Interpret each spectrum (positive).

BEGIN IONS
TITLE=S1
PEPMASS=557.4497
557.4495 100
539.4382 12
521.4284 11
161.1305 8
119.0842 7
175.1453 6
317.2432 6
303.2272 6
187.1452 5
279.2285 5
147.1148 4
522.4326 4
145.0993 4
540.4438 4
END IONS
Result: Neutral losses: H2O to 539.4382, 2 H2O to 521.4284. No confident formula. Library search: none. Elutes at 6.6 min.

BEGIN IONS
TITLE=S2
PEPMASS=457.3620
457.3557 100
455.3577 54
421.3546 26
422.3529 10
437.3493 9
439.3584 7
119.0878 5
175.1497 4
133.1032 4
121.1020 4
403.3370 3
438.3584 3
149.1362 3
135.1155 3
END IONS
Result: Best ion formula, uncertain: C30H47O3+. The selected precursor is its M+2 isotope peak. Estimated probability 0.77. Elutes at 8.1 min.

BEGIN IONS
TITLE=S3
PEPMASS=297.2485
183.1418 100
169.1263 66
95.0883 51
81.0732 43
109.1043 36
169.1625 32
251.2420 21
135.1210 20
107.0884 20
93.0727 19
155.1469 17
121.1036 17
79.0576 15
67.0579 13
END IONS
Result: Neutral losses: CH2O2 to 251.2420. No confident formula. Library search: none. Elutes at 7.0 min.

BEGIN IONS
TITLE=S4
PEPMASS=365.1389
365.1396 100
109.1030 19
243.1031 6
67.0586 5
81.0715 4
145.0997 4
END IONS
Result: Best ion formula, uncertain: C20H22NaO5+. A better scan would help confirm this. Estimated probability 0.80. Elutes at 8.7 min.
Fragment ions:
81.0715 C6H9+
109.1030 C8H13+
243.1031 C15H15O3+
365.1396 C20H22NaO5+ (precursor)

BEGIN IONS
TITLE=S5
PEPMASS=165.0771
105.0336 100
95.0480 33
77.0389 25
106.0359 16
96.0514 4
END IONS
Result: Formula candidates: C7H9N4O+ (70% of fragment height). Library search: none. Elutes at 6.8 min.

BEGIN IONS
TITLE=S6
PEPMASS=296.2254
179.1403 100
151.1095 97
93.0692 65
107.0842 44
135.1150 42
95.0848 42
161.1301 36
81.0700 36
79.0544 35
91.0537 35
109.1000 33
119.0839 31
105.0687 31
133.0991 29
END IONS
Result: The ion is C17H30NO3+. Estimated probability 0.95. Elutes at 6.7 min.
Fragment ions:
79.0544 C6H7+
81.0700 C6H9+
91.0537 C7H7+
93.0692 C7H9+
95.0848 C7H11+
105.0687 C8H9+
107.0842 C8H11+
109.1000 C8H13+
119.0839 C9H11+

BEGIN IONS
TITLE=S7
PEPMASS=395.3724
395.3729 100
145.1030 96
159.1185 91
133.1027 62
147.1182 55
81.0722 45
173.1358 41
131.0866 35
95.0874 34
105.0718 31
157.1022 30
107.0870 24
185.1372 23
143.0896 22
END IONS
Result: Best ion formula, uncertain: C29H47+. A better scan would help confirm this. Estimated probability 0.86. Elutes at 7.8 min.
Fragment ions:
95.0874 C7H11+
105.0718 C8H9+
107.0870 C8H11+
131.0866 C10H11+
133.1027 C10H13+
145.1030 C11H13+
147.1182 C11H15+
157.1022 C12H13+
159.1185 C12H15+
395.3729 C29H47+ (precursor)

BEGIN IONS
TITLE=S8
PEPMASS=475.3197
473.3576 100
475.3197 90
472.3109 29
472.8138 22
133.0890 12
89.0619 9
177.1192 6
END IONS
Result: Best ion formula, uncertain: C27H43N2O5+. This spectrum alone may not be enough to confirm it. Much of the strong signal is not assigned to this ion. Elutes at 7.3 min.

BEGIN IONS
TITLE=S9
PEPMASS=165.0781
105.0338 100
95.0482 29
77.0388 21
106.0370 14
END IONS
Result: Formula candidates: C7H9N4O+ (71% of fragment height). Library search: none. Elutes at 6.8 min.

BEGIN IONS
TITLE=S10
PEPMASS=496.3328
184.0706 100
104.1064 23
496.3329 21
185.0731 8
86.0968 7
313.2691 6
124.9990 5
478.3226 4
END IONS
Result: Small ions: 104.1064 C5H14NO+, 86.0968 C5H12N+. Often a marker: 104.1064 (choline); isomers are possible. No confident formula. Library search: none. Elutes at 6.5 min.

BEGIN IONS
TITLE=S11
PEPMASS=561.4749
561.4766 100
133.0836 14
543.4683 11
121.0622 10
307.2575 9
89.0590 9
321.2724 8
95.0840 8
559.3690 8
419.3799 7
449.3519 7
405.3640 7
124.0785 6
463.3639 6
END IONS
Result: Neutral losses: H2O to 543.4683. Small ions: 89.0590 C4H9O2+. Often a marker: 89.0590 (polyethylene glycol unit); isomers are possible. No confident formula. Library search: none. Elutes at 6.8 min.

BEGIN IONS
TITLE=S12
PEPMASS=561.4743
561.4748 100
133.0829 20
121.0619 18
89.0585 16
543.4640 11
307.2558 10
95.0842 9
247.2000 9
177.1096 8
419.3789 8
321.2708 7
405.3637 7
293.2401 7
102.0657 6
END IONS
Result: Neutral losses: H2O to 543.4640. Small ions: 89.0585 C4H9O2+. Often a marker: 89.0585 (polyethylene glycol unit); isomers are possible. No confident formula. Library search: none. Elutes at 6.9 min.

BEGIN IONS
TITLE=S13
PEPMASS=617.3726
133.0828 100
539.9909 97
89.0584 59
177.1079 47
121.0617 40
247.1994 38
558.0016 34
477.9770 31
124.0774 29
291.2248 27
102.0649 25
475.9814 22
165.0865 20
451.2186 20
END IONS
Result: Small ions: 89.0584 C4H9O2+. Often a marker: 89.0584 (polyethylene glycol unit); isomers are possible. No confident formula. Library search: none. Elutes at 6.9 min.

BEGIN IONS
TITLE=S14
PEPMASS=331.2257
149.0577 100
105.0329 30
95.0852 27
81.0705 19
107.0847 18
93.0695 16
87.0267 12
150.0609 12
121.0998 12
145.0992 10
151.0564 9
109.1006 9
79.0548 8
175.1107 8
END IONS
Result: Best ion formula, uncertain: C21H31O3+. Much of the strong signal is not assigned to this ion. Elutes at 6.5 min.

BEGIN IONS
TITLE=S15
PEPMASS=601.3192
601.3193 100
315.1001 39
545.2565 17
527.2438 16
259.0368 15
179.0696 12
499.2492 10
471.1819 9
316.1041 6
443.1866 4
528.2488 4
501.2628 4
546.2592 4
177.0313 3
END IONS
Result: Likely formula C28H51O10P ([M+Na]+, ion C28H51NaO10P+). A better scan would help confirm this. Estimated probability 0.72. Elutes at 8.2 min.
Fragment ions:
471.1819 C20H33NaO9P+
527.2438 C24H41NaO9P+ (C4H10O lost)
601.3193 C28H51NaO10P+ (precursor)

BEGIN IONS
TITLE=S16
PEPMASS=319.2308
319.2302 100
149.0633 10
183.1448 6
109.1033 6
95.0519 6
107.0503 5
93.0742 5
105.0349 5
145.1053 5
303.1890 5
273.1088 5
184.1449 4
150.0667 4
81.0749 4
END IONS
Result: Best ion formula, uncertain: C20H31O3+. A better scan would help confirm this. Elutes at 7.1 min.

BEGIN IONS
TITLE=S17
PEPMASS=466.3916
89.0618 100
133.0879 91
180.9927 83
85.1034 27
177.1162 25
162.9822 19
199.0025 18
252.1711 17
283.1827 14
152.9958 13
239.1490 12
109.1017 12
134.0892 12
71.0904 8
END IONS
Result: Small ions: 89.0618 C4H9O2+. Often a marker: 89.0618 (polyethylene glycol unit); isomers are possible. No confident formula. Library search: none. Elutes at 7.5 min.

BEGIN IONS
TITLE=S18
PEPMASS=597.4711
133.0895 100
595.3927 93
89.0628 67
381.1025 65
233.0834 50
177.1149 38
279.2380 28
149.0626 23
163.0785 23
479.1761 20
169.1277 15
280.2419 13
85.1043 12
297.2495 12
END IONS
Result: No confident formula. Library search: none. Elutes at 7.3 min.

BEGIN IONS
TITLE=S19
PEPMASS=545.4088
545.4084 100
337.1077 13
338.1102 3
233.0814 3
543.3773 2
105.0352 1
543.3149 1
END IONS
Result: Best ion formula, uncertain: C28H58NaO8+. This ion alone may not settle the call. Elutes at 8.1 min.

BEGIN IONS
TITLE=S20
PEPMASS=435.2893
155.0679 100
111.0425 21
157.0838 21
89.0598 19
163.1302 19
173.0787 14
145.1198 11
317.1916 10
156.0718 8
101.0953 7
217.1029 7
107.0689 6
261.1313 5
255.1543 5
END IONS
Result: Small ions: 107.0689 C4H11O3+, 89.0598 C4H9O2+. Often a marker: 89.0598 (polyethylene glycol unit); isomers are possible. No confident formula. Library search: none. Elutes at 6.7 min.

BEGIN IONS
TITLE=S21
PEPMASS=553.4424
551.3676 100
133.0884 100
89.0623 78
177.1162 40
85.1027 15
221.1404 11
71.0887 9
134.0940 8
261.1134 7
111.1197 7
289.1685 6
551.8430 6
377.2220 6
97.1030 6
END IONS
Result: The ion is C28H61N2O8+. This ion alone may not settle the call. Elutes at 7.3 min.

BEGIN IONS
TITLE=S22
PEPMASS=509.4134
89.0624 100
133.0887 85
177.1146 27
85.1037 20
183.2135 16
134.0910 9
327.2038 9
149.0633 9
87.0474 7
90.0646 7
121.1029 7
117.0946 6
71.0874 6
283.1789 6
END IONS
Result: Small ions: 121.1029 C9H13+, 71.0874 C5H11+. No confident formula. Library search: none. Elutes at 7.6 min.

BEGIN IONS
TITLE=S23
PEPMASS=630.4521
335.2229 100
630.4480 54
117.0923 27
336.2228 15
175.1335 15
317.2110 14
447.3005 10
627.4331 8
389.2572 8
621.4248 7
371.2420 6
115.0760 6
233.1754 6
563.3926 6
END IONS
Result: Best ion formula, uncertain: C32H65NNaO9+. This ion alone may not settle the call. Estimated probability 0.63. Elutes at 8.5 min.
Fragment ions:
115.0760 C6H11O2+
117.0923 C6H13O2+
175.1335 C9H19O3+
233.1754 C12H25O4+
371.2420 C18H36NaO6+
389.2572 C20H37O7+
447.3005 C23H43O8+

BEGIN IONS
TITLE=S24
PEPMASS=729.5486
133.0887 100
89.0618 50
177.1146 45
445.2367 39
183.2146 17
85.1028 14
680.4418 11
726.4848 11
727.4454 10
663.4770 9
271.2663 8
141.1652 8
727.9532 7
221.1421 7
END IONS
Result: Small ions: 141.1652 C10H21+, 89.0618 C4H9O2+, 85.1028 C6H13+. Often a marker: 89.0618 (polyethylene glycol unit); isomers are possible. No confident formula. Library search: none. Elutes at 7.6 min.

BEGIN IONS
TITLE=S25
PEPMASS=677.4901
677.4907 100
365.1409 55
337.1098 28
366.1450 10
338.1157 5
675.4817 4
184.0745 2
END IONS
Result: Best ion formula, uncertain: C34H70NaO11+. This ion alone may not settle the call. Elutes at 7.8 min.

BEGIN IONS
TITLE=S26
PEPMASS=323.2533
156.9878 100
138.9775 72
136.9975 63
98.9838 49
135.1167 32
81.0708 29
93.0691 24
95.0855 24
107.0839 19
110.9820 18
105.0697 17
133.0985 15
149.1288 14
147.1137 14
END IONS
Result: Small ions: 81.0708 C6H9+. No confident formula. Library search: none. Elutes at 6.6 min.

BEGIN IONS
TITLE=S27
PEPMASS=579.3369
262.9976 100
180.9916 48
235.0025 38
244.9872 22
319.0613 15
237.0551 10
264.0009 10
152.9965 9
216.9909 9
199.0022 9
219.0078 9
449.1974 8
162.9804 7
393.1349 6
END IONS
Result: Best ion formula, uncertain: C28H52O10P+. A better scan would help confirm this. Elutes at 8.2 min.

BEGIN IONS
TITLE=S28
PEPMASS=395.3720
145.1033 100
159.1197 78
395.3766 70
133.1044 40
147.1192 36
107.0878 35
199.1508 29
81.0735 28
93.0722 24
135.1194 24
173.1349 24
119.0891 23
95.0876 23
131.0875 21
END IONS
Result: Small ions: 95.0876 C7H11+. No confident formula. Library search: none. Elutes at 7.8 min.

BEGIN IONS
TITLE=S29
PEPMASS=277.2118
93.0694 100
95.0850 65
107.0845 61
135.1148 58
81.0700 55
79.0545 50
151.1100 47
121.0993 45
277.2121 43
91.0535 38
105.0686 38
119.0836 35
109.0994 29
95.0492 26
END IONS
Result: Formula candidates: C13H29N2O4+ (90% of fragment height). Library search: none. Elutes at 6.7 min.

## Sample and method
Organism: Homo sapiens
MS platform: maXis
Preparation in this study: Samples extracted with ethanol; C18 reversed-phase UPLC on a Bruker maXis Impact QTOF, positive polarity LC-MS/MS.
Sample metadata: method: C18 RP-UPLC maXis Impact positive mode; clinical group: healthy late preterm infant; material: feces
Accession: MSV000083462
